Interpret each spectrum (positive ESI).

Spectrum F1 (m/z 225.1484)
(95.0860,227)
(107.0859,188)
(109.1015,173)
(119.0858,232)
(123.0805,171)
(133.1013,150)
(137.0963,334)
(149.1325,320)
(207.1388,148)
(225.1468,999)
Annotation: Mass differences fit H2O to 207.1388. By mass alone: 137.0963 C9H13O+, 133.1013 C10H13+, 123.0805 C8H11O+, 119.0858 C9H11+, 109.1015 C8H13+, 107.0859 C8H11+, 95.0860 C7H11+. Elutes at 9.5 min.

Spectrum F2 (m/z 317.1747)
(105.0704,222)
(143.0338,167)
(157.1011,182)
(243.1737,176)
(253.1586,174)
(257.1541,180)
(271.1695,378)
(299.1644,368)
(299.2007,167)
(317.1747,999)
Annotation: Likely formula C19H24O4 ([M+H]+, ion C19H25O4+). Elutes at 9.5 min.
Fragment ions: 105.0704 C8H9+; 143.0338 C6H7O4+; 157.1011 C12H13+; 253.1586 C18H21O+ (loss of CH2O2 + H2O); 257.1541 C17H21O2+ (loss of C2H4O2); 271.1695 C18H23O2+ (loss of CH2O2); 299.1644 C19H23O3+ (loss of H2O); 317.1747 precursor

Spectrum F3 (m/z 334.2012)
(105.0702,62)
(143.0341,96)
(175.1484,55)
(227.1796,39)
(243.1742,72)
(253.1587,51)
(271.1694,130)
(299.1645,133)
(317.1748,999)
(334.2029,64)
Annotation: Likely formula C19H24O4 ([M+NH4]+, ion C19H28NO4+). Elutes at 9.5 min.

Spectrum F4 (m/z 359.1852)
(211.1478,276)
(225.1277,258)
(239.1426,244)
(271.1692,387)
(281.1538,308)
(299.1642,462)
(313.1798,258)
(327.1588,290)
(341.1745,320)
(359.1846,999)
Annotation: Composition C21H27O5+; not identified further. Elutes at 9.5 min.
Fragment ions: 225.1277 C16H17O+; 271.1692 C18H23O2+ (loss of C3H4O3); 281.1538 C19H21O2+ (loss of C2H6O3); 359.1846 precursor

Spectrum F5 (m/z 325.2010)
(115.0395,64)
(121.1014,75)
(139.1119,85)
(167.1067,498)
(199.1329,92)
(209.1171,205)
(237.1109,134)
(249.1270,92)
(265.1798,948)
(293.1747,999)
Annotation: Likely formula C18H28O5 ([M+H]+, ion C18H29O5+). Elutes at 9.5 min.
Fragment ions: 115.0395 C5H7O3+; 121.1014 C9H13+; 139.1119 C9H15O+; 167.1067 C10H15O2+; 199.1329 C11H19O3+; 209.1171 C12H17O3+; 265.1798 C16H25O3+ (loss of C2H4O2)

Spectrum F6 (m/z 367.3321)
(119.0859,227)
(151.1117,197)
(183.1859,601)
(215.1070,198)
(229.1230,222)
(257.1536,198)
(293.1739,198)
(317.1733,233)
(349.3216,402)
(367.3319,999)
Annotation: Likely 1,13-diazacyclotetracosane-2,14-dione, O=C1CCCCCCCCCCNC(=O)CCCCCCCCCCN1 (C22H42N2O2, [M+H]+). A better scan would help confirm this. Elutes at 9.5 min.
Fragment ions: 119.0859 C9H11+; 151.1117 C10H15O+; 183.1859 C11H23N2+; 349.3216 C22H41N2O+ (loss of H2O); 367.3319 precursor
Ranked candidates for C22H42N2O2 [M+H]+: 1,13-diazacyclotetracosane-2,14-dione, O=C1CCCCCCCCCCNC(=O)CCCCCCCCCCN1 (0.72); none of these (0.28)

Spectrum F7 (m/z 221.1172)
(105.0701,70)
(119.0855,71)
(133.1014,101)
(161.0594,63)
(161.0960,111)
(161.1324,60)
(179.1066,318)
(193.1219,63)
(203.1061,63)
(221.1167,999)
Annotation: Likely formula C13H16O3 ([M+H]+, ion C13H17O3+). Elutes at 9.5 min.
Fragment ions: 105.0701 C8H9+; 119.0855 C9H11+; 133.1014 C10H13+ (loss of C3H4O3); 161.0594 C10H9O2+ (loss of C3H8O); 161.0960 C11H13O+ (loss of C2H4O2); 179.1066 C11H15O2+ (loss of C2H2O); 221.1167 precursor
Ranked candidates for C13H16O3 [M+H]+: CC(=O)C=CC12OC1(C)C=CC(=O)C2(C)C (0.10); none of these (0.90)

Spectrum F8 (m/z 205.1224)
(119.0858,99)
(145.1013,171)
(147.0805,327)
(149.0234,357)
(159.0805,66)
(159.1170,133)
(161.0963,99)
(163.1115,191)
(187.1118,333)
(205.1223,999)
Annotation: Composition C13H17O2+; not identified further. Elutes at 9.6 min.
Fragment ions: 119.0858 C9H11+ (loss of C4H6O2); 145.1013 C11H13+ (loss of C2H4O2); 147.0805 C10H11O+ (loss of C3H6O); 159.0805 C11H11O+ (loss of C2H6O); 159.1170 C12H15+ (loss of CH2O2); 161.0963 C11H13O+ (loss of C2H4O); 163.1115 C11H15O+ (loss of C2H2O); 187.1118 C13H15O+ (loss of H2O); 205.1223 precursor

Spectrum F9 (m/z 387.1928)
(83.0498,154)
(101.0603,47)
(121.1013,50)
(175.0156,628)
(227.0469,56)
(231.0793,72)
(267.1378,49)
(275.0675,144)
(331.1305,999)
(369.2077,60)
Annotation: Tentative composition C21H27N2O5+. Elutes at 9.6 min.
Fragment ions: 83.0498 C5H7O+; 101.0603 C5H9O2+; 121.1013 C9H13+; 275.0675 C13H11N2O5+; 331.1305 C17H19N2O5+ (loss of C4H8)

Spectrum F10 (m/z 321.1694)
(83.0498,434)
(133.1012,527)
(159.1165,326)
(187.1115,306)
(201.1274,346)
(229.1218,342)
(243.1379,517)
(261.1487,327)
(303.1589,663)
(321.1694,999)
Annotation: Likely formula C18H24O5 ([M+H]+, ion C18H25O5+). Elutes at 9.6 min.
Fragment ions: 83.0498 C5H7O+; 133.1012 C10H13+; 159.1165 C12H15+; 187.1115 C13H15O+; 201.1274 C14H17O+; 243.1379 C16H19O2+ (loss of C2H6O3); 261.1487 C16H21O3+ (loss of C2H4O2); 321.1694 precursor

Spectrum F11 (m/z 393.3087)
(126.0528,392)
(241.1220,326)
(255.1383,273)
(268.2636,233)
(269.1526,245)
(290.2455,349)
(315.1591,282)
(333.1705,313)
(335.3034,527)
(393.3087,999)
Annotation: Tentative composition C21H42N2NaO3+. A better scan would help confirm this. Elutes at 9.6 min.

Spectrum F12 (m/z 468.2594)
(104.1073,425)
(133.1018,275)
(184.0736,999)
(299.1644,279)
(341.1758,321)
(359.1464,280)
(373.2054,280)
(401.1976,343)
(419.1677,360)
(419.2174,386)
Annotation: By mass alone: 133.1018 C10H13+, 104.1073 C5H14NO+. Elutes at 9.6 min.

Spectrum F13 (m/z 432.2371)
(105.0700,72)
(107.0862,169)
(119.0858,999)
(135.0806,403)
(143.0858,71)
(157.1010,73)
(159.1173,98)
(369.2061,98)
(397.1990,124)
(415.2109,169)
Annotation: Tentative composition C24H34NO6+. Another ion of the same compound would help confirm this. Elutes at 9.7 min.
Fragment ions: 105.0700 C8H9+; 107.0862 C8H11+; 119.0858 C9H11+; 135.0806 C9H11O+; 143.0858 C11H11+; 157.1010 C12H13+; 159.1173 C12H15+

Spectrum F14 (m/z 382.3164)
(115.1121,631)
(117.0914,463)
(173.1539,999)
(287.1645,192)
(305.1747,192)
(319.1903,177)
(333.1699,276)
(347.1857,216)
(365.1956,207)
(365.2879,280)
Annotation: Composition C19H44NO6+; not identified further. A better scan would help confirm this. Elutes at 9.7 min.

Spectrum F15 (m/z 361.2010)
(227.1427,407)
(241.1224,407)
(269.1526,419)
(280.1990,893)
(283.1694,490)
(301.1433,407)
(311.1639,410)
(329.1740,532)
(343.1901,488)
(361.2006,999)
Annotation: Composition C21H29O5+; not identified further. Elutes at 9.8 min.
Fragment ions: 241.1224 C16H17O2+; 283.1694 C19H23O2+ (loss of C2H6O3); 361.2006 precursor

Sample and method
Source given for the study: environmental samples
MS platform: Q Exactive
Preparation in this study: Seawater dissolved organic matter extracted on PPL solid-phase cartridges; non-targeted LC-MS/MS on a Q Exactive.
Extract: PPL solid-phase extraction
Material: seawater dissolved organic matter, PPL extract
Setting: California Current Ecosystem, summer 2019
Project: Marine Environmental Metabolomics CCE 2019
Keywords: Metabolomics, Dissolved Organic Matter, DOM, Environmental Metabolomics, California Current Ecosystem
